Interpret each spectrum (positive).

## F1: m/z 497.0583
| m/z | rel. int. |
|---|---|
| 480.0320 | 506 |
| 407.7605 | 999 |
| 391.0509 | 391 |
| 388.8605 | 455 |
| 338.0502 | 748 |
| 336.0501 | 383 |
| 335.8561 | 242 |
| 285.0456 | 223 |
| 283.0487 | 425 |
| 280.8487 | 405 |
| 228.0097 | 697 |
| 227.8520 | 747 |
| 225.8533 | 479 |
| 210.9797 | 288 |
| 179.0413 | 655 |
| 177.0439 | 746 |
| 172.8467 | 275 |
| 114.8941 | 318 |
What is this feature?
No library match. No formula scored well. Neutral losses: NH3 to 480.0320. RT 0.3 min.

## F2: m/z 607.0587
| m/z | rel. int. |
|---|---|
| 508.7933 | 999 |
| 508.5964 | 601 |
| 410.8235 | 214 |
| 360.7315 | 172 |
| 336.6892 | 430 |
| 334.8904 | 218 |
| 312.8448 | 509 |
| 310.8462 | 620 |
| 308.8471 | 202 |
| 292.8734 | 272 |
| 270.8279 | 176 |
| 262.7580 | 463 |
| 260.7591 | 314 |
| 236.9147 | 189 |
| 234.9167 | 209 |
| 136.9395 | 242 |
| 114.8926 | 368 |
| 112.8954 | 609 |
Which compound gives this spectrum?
Likely inorganic or metal-containing ion. Estimated probability 0.80. RT 0.4 min.

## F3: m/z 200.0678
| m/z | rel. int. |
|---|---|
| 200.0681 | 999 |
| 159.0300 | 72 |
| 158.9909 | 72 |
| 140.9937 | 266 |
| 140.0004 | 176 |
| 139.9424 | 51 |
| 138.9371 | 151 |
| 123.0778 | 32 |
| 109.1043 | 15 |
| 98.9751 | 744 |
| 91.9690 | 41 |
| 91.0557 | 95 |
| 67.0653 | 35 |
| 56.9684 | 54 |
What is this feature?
Tentative composition C7H15KNO3+. Another ion of the same compound would help confirm this. RT 0.4 min.

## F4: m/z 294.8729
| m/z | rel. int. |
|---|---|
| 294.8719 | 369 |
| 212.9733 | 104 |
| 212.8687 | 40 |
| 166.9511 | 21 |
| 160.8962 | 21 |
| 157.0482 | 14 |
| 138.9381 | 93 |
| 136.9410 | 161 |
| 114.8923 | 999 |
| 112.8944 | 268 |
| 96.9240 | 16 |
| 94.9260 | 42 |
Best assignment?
Likely inorganic or metal-containing ion. Estimated probability 0.80. RT 0.4 min.

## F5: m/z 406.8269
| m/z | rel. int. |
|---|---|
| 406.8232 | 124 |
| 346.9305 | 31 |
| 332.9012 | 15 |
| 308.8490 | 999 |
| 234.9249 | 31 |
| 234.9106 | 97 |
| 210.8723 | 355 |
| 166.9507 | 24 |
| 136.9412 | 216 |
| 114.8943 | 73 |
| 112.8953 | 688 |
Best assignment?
Likely inorganic or metal-containing ion. Estimated probability 0.80. RT 0.4 min.

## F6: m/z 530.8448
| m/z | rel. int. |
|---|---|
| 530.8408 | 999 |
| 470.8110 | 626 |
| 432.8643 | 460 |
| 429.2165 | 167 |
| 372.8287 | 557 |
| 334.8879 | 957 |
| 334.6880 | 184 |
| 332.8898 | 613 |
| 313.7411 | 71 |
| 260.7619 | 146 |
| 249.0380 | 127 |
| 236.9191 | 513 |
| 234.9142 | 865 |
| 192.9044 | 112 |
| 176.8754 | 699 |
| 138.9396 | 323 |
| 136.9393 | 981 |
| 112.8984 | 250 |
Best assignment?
Likely inorganic or metal-containing ion. Estimated probability 0.80. RT 0.4 min.

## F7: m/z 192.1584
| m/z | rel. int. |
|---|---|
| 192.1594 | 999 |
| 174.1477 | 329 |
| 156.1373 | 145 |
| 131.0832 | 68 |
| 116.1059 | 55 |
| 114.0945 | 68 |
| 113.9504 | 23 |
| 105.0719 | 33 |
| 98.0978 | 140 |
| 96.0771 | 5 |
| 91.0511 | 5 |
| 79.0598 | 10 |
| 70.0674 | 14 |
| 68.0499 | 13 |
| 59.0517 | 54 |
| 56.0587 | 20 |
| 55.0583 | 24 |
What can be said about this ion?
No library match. No formula scored well. Neutral losses: H2O to 174.1477, 2 H2O to 156.1373. RT 0.5 min.

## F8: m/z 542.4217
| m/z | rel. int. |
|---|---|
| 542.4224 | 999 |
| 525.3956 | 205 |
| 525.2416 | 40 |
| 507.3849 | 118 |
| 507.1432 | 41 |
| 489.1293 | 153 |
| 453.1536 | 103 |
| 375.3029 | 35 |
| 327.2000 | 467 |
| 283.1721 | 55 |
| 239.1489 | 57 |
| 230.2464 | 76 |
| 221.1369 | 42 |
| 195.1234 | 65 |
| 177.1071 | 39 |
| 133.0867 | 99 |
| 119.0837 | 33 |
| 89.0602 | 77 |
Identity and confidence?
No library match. No formula scored well. Neutral losses: NH3 to 525.3956, H2O + NH3 to 507.3849. Low-mass fragments fit 133.0867 C6H13O3+, 89.0602 C4H9O2+. Commonly read as 133.0867 (polyethylene glycol unit), 89.0602 (polyethylene glycol unit), though other structures fit. RT 0.8 min.

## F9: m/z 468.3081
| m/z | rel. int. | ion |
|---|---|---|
| 468.3067 | 566 | precursor |
| 451.3744 | 14 |  |
| 451.3594 | 40 |  |
| 451.1575 | 44 |  |
| 450.3226 | 14 |  |
| 450.3002 | 69 | C22H45NO6P+ |
| 427.1290 | 41 |  |
| 409.2299 | 38 |  |
| 395.1047 | 80 |  |
| 317.0992 | 47 |  |
| 285.2487 | 26 |  |
| 283.1739 | 35 |  |
| 274.2742 | 999 | C16H36NO2+ |
| 256.2661 | 14 |  |
| 239.1468 | 14 |  |
| 184.0719 | 220 | C5H15NO4P+ |
| 133.0671 | 30 |  |
| 104.1071 | 29 |  |
Which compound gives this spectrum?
The ion is C22H47NO7P+. Likely class: Glycerophospholipids. This scan alone may not settle the call. Estimated probability 0.92. RT 1.0 min.

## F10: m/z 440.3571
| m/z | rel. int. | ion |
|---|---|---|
| 440.3587 | 999 | precursor |
| 423.3322 | 830 | C22H47O7+ |
| 423.2309 | 66 |  |
| 289.1461 | 57 |  |
| 283.1740 | 353 | C12H27O7+ |
| 273.2498 | 48 |  |
| 237.2152 | 17 |  |
| 198.9887 | 35 |  |
| 195.1258 | 16 |  |
| 180.9732 | 28 |  |
| 177.1123 | 76 | C8H17O4+ |
| 141.1672 | 26 |  |
| 133.0853 | 169 | C6H13O3+ |
| 119.0865 | 42 | C9H11+ |
| 89.0603 | 113 | C4H9O2+ |
| 85.1027 | 20 |  |
| 71.0870 | 19 |  |
| 57.0731 | 29 |  |
Which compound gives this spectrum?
[M+NH4]+ of C22H46O7; a weak lead is CCCCCCCCCCOCCOCCOCCOCCOCCOCCO or something close to it. Likely class: Organooxygen compounds. Estimated probability 0.53. RT 1.1 min.
Possible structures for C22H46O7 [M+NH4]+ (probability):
  CCCCCCCCCCOCCOCCOCCOCCOCCOCCO (0.53)
  CCCCCC(CCC)COCCOCCOCCOCCOCCOCCO (0.04)
  CCCCCCCC(C)COCCOCCOCCOCCOCCOCCO (0.04)
  CC(C)CCCCCCCOCCOCCOCCOCCOCCOCCO (0.03)
  none of these (0.36)

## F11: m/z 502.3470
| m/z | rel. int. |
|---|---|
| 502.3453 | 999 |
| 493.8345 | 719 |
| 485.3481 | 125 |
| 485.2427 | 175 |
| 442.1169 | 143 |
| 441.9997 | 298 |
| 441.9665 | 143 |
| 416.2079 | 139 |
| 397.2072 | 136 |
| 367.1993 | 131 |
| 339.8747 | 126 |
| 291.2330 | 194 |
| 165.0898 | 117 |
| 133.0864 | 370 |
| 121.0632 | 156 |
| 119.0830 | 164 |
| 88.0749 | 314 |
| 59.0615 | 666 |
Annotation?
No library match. No formula scored well. Low-mass fragments fit 133.0864 C6H13O3+, 88.0749 C4H10NO+. Commonly read as 133.0864 (polyethylene glycol unit), though other structures fit. RT 1.2 min.

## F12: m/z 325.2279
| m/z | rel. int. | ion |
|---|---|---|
| 325.2273 | 999 | precursor |
| 308.2532 | 16 |  |
| 307.2567 | 31 |  |
| 294.2341 | 23 |  |
| 269.1350 | 11 |  |
| 265.0290 | 11 |  |
| 239.1514 | 14 |  |
| 226.1772 | 10 |  |
| 220.9733 | 20 |  |
| 208.1701 | 42 | C13H22NO+ |
| 190.1603 | 12 |  |
| 180.1663 | 9 |  |
| 176.8168 | 12 |  |
| 176.1058 | 561 | C11H14NO+ |
| 148.1114 | 20 |  |
| 132.0832 | 10 |  |
| 120.0824 | 10 |  |
| 118.0676 | 19 |  |
Identity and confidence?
Tentative composition C21H29N2O+. Likely class: Benzene and substituted derivatives. This scan alone may not settle the call. Estimated probability 0.80. RT 1.3 min.

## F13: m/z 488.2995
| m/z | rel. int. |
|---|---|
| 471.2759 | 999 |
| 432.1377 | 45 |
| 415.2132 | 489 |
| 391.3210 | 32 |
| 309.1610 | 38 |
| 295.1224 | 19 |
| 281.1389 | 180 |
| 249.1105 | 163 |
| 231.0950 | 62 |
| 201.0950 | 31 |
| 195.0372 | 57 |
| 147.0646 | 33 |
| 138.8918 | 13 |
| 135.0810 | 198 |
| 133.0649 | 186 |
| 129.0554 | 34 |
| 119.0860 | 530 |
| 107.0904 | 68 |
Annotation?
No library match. No formula scored well. Neutral losses: NH3 to 471.2759. Low-mass fragments fit 135.0810 C9H11O+, 119.0860 C9H11+. RT 1.4 min.

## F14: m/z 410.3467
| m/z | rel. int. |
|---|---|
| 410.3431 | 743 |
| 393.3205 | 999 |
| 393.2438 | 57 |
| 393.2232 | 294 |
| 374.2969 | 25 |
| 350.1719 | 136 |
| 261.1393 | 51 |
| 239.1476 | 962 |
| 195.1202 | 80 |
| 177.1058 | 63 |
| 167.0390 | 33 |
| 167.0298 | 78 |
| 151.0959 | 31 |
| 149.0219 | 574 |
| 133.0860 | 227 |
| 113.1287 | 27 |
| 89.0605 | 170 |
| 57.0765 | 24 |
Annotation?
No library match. No formula scored well. Neutral losses: NH3 to 393.3205. Low-mass fragments fit 89.0605 C4H9O2+. Commonly read as 89.0605 (polyethylene glycol unit), though other structures fit. RT 1.4 min.

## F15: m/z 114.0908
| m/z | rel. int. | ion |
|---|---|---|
| 114.0906 | 999 | precursor |
| 96.0817 | 79 | C6H10N+ |
| 79.0554 | 110 |  |
| 77.0380 | 23 |  |
| 71.0872 | 30 |  |
| 69.0705 | 160 | C5H9+ |
| 67.0551 | 29 | C5H7+ |
| 56.0533 | 27 |  |
| 55.0639 | 7 |  |
| 55.0561 | 20 |  |
| 55.0184 | 13 | C3H3O+ |
Annotation?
Likely formula C6H11NO ([M+H]+, ion C6H12NO+). This scan alone may not settle the call. Estimated probability 0.88. RT 1.5 min.
Possible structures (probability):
  Caprolactam, OC1=NCCCCC1 as [M+H]+ (0.37)
  Aminocaproic acid, NCCCCCC(=O)O as [M+H-H2O]+ (0.15)
  Cyclohexanone oxime, ON=C1CCCCC1 as [M+H]+ (0.04)
  none of these (0.44)

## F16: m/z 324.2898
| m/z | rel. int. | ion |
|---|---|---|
| 324.2872 | 999 | precursor |
| 307.2611 | 861 | C20H35O2+ |
| 289.2517 | 89 | C20H33O+ |
| 289.1790 | 89 |  |
| 279.0885 | 87 |  |
| 187.1469 | 24 |  |
| 141.1252 | 21 |  |
| 135.1213 | 61 |  |
| 133.0596 | 40 |  |
| 123.1193 | 58 |  |
| 107.0845 | 36 | C8H11+ |
| 101.0619 | 52 |  |
| 98.9765 | 69 |  |
| 89.0568 | 49 |  |
| 81.0847 | 16 |  |
| 67.0567 | 64 |  |
| 57.0728 | 13 |  |
Identity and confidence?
Tentative composition C20H38NO2+. Estimated probability 0.76. RT 1.5 min.

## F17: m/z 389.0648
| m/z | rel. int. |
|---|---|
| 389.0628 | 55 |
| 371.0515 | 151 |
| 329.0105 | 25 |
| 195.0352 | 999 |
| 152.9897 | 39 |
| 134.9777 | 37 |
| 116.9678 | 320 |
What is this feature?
The ion at 195.0352 would be the monomer if this is a proton-bound dimer. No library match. Candidate ion formulas, none certain: C13H18N4O6PS+ (score 0.09, explains 84%). RT 1.5 min.

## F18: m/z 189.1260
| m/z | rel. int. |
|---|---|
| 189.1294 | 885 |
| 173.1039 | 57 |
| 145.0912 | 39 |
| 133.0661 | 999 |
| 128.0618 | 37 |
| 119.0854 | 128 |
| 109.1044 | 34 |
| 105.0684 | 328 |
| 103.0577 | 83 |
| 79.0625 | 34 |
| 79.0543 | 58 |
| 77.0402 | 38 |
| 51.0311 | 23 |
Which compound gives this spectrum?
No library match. No formula scored well. Low-mass fragments fit 119.0854 C9H11+, 79.0543 C6H7+. RT 1.6 min.

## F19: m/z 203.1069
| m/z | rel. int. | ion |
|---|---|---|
| 203.1060 | 112 | precursor |
| 161.0943 | 166 |  |
| 161.0620 | 200 |  |
| 157.1000 | 874 | C12H13+ |
| 155.0834 | 33 |  |
| 143.0528 | 251 |  |
| 143.0154 | 235 |  |
| 142.0780 | 900 | C11H10+• |
| 141.0691 | 999 | C11H9+ |
| 119.0833 | 215 |  |
| 119.0174 | 186 |  |
| 115.0701 | 84 |  |
| 115.0527 | 211 |  |
| 105.0686 | 54 |  |
| 102.9556 | 53 |  |
| 101.0087 | 320 |  |
| 82.9990 | 507 |  |
| 61.9310 | 41 |  |
Best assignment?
Tentative composition C13H15O2+. This spectrum alone may not be enough to confirm it. Estimated probability 0.70. RT 1.6 min.

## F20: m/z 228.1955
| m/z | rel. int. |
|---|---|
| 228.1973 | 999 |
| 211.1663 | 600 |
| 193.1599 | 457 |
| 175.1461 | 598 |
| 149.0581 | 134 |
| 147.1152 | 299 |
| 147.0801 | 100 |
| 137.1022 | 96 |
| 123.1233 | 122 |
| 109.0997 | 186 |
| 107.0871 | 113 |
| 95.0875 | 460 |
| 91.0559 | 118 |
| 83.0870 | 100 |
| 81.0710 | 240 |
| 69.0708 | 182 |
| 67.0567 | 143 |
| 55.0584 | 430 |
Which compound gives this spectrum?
Tentative composition C13H26NO2+. This spectrum alone may not be enough to confirm it. RT 1.6 min.

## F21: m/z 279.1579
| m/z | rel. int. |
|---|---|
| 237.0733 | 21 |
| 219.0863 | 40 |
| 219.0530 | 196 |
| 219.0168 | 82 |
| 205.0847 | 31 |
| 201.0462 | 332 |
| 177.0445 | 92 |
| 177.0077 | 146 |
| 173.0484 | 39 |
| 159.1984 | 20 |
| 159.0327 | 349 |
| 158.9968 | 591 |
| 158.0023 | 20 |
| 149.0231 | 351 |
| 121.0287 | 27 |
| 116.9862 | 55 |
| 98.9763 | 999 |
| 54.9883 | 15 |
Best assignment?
Probably not a sample metabolite as such: calcium adduct ion, CaC10H27N2O4+. Estimated probability 0.73. RT 1.6 min.

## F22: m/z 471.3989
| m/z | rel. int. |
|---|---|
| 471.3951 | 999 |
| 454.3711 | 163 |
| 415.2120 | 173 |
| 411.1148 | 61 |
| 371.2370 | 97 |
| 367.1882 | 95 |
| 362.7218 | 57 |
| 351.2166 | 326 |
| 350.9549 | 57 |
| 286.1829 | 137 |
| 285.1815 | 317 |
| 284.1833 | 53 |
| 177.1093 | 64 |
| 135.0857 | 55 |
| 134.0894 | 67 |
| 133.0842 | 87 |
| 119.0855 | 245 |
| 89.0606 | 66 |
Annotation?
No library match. No formula scored well. Low-mass fragments fit 119.0855 C9H11+, 89.0606 C4H9O2+. Commonly read as 89.0606 (polyethylene glycol unit), though other structures fit. RT 1.7 min.

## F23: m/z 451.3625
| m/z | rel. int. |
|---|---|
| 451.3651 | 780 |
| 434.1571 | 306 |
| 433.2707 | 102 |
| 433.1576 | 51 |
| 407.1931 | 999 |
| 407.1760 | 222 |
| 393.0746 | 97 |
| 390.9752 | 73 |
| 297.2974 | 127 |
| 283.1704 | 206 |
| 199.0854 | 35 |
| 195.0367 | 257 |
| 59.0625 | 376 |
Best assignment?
Tentative composition C24H51O7+. Another ion of the same compound would help confirm this. RT 1.7 min.

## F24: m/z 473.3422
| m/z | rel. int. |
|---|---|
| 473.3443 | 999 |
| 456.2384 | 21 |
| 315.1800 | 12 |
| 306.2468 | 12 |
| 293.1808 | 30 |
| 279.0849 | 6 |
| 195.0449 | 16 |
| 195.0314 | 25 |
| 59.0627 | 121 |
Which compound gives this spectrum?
The ion is C24H50NaO7+. Another ion of the same compound would help confirm this. RT 1.8 min.

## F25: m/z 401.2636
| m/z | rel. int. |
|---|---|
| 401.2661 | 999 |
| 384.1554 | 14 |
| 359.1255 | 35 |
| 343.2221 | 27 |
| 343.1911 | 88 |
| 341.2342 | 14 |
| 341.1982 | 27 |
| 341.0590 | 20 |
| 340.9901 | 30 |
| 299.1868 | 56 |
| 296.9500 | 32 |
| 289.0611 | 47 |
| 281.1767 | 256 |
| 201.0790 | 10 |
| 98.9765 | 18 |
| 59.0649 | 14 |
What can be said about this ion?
The ion is C20H42KO5+. Another ion of the same compound would help confirm this. RT 1.8 min.

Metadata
Run type: pooled QC
Method: positive ion mode
Project: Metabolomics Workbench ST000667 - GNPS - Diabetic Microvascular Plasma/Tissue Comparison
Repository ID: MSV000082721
